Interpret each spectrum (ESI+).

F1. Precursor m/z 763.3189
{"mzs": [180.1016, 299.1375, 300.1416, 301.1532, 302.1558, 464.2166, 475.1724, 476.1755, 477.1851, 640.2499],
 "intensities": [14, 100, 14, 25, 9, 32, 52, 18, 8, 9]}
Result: Tentative composition C39H47N4O12+. Likely class: Tetrapyrroles and derivatives. It comes off at 412 s.
Peak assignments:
- 477.1851 C23H29N2O9+
- 464.2166 C26H30N3O5+
- 301.1532 C17H21N2O3+
- 299.1375 C17H19N2O3+
- 180.1016 C10H14NO2+

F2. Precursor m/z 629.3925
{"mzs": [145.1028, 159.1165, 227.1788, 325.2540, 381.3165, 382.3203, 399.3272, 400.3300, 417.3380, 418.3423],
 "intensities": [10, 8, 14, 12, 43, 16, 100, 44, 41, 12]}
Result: Tentative composition C33H57O11+. Another ion of the same compound would help confirm this. It comes off at 399 s.

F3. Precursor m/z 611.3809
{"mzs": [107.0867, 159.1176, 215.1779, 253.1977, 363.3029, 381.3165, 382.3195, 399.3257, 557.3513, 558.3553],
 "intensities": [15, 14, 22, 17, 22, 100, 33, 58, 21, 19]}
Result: Composition C33H55O10+; not identified further. Likely class: Steroids and steroid derivatives. A better scan would help confirm this. It comes off at 401 s.
Peak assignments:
- 558.3553 C33H50O7+•
- 399.3257 C27H43O2+
- 381.3165 C27H41O+
- 215.1779 C16H23+

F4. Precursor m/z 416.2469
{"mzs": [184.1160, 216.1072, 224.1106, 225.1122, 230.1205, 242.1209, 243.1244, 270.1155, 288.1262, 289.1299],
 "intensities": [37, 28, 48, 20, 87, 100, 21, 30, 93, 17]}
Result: Tentative composition C21H38NO5S+. A better scan would help confirm this. It comes off at 407 s.
Peak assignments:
- 288.1262 C13H22NO4S+ (loss of C8H16O)
- 270.1155 C13H20NO3S+ (loss of C8H18O2)
- 242.1209 C12H20NO2S+ (loss of C9H18O3)
- 230.1205 C11H20NO2S+ (loss of C10H18O3)
- 224.1106 C12H18NOS+ (loss of C9H20O4)
- 184.1160 C10H18NS+

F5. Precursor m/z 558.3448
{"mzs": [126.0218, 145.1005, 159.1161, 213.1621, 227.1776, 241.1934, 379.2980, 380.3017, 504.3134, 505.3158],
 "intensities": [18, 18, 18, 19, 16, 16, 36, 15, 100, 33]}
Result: [M+H]+ of C29H51NO7S; a weak lead is CC(CCCC(C)C1CCC2C3C(O)CC4CC(O)CCC4(C)C3CC(O)C12C)C(=O)NCCS(=O)(=O)O or something close to it. Likely class: Steroids and steroid derivatives. It comes off at 415 s.
Possible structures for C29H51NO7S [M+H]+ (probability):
- CC(CCCC(C)C1CCC2C3C(O)CC4CC(O)CCC4(C)C3CC(O)C12C)C(=O)NCCS(=O)(=O)O (0.27)
- CC(CCCC(C)C1C(O)CC2C3C(O)CC4CC(O)CCC4(C)C3CCC21C)C(=O)NCCS(=O)(=O)O (in silico) (0.06)
- CC(CCCC(C)C1CCC2C3C(O)CC4CC(O)CC(O)C4(C)C3CCC12C)C(=O)NCCS(=O)(=O)O (0.05)
- not listed (0.62)
Peak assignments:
- 504.3134 C29H46NO4S+ (loss of 3 H2O)
- 379.2980 C27H39O+ (loss of C2H13NO6S)
- 241.1934 C18H25+
- 159.1161 C12H15+
- 145.1005 C11H13+
- 126.0218 C2H8NO3S+

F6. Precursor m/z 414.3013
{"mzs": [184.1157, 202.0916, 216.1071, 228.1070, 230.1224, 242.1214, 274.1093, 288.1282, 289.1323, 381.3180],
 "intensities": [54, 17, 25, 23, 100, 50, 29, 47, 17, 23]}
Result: Tentative composition C26H40NO3+. A better scan would help confirm this. Much of the strong signal is not assigned to this ion. It comes off at 400 s.

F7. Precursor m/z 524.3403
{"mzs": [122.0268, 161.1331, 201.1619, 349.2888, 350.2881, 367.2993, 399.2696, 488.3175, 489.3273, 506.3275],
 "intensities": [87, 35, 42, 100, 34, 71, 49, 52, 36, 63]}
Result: Ion C29H50NO5S+, likely [M+H]+ of C29H49NO5S; structure open. Likely class: Steroids and steroid derivatives. It comes off at 419 s.
Peak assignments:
- 506.3275 C29H48NO4S+ (loss of H2O)
- 489.3273 C29H47NO3S+•
- 488.3175 C29H46NO3S+ (loss of 2 H2O)
- 399.2696 C26H39OS+ (loss of C3H11NO4)
- 367.2993 C26H39O+ (loss of C3H11NO4S)
- 349.2888 C26H37+ (loss of C3H13NO5S)
- 161.1331 C12H17+
- 122.0268 C3H8NO2S+

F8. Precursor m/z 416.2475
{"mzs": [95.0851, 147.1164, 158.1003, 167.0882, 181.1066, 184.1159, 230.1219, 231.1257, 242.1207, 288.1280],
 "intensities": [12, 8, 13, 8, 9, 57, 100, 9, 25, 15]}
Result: Tentative composition C21H38NO5S+. A better scan would help confirm this. It comes off at 399 s.

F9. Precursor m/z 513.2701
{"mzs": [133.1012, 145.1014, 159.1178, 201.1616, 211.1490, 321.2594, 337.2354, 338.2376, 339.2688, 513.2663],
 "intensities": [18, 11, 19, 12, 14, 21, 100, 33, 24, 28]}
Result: Fragments with one fitting formula: 145.1014 C11H13+, 133.1012 C10H13+. It comes off at 404 s.

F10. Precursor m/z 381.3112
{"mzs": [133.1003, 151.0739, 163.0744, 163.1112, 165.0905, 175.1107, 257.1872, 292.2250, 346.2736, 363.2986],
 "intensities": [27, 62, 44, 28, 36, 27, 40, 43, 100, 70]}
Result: Tentative composition C22H41N2O3+. It comes off at 413 s.

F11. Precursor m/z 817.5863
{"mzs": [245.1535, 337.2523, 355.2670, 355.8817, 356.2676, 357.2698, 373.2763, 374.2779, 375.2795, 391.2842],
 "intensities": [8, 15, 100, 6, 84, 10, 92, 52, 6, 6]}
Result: Composition C48H81O10+; not identified further. A better scan would help confirm this. It comes off at 424 s.

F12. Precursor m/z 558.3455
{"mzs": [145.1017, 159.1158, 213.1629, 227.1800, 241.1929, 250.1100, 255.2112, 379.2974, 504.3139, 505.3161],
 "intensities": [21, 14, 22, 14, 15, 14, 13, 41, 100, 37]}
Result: [M+H]+ of C29H51NO7S; a weak lead is CC(CCCC(C)C1CCC2C3C(O)CC4CC(O)CCC4(C)C3CC(O)C12C)C(=O)NCCS(=O)(=O)O or something close to it. Likely class: Steroids and steroid derivatives. It comes off at 410 s.
Possible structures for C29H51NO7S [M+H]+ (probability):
- CC(CCCC(C)C1CCC2C3C(O)CC4CC(O)CCC4(C)C3CC(O)C12C)C(=O)NCCS(=O)(=O)O (0.27)
- CC(CCCC(C)C1C(O)CC2C3C(O)CC4CC(O)CCC4(C)C3CCC21C)C(=O)NCCS(=O)(=O)O (in silico) (0.06)
- CC(CCCC(C)C1CCC2C3C(O)CC4CC(O)CC(O)C4(C)C3CCC12C)C(=O)NCCS(=O)(=O)O (0.05)
- not listed (0.62)
Peak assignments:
- 504.3139 C29H46NO4S+ (loss of 3 H2O)
- 379.2974 C27H39O+ (loss of C2H13NO6S)
- 255.2112 C19H27+
- 250.1100 C10H20NO4S+
- 227.1800 C17H23+
- 213.1629 C16H21+
- 159.1158 C12H15+
- 145.1017 C11H13+

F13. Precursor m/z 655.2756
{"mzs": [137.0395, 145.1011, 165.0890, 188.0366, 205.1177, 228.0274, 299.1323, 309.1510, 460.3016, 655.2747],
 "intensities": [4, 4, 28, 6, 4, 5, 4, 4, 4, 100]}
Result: Tentative composition C36H39N4O8+. It comes off at 417 s.
Peak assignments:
- 655.2747 C36H39N4O8+ (precursor)
- 205.1177 C8H17N2O4+
- 165.0890 C8H11N3O+•
- 145.1011 C11H13+

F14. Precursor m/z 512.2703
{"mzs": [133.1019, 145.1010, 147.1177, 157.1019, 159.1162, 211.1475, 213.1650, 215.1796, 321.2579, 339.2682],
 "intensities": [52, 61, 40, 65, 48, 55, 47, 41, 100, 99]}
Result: Tentative composition C26H42NO7S+. Likely class: Steroids and steroid derivatives. It comes off at 399 s.
Peak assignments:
- 339.2682 C24H35O+ (loss of C2H7NO6S)
- 321.2579 C24H33+ (loss of C2H9NO7S)
- 215.1796 C16H23+
- 211.1475 C16H19+
- 159.1162 C12H15+
- 145.1010 C11H13+
- 133.1019 C10H13+

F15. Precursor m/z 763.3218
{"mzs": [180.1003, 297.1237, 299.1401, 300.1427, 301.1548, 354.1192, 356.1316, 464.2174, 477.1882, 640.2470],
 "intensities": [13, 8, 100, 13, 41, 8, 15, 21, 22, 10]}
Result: Tentative composition C39H47N4O12+. Likely class: Tetrapyrroles and derivatives. A better scan would help confirm this. It comes off at 402 s.
Peak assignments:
- 640.2470 C32H38N3O11+ (loss of C7H9NO)
- 464.2174 C26H30N3O5+
- 354.1192 C16H20NO8+
- 301.1548 C17H21N2O3+
- 299.1401 C20H17N3+•
- 297.1237 C17H17N2O3+
- 180.1003 C8H12N4O+•

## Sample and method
Organisms in the study include: Homo sapiens, Rattus norvegicus
Acquired on: maXis
Preparation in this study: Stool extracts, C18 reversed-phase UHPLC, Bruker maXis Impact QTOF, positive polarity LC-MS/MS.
Material: stool
Method: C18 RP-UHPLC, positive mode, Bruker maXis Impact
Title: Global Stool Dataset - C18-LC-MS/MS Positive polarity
Keywords: Stool
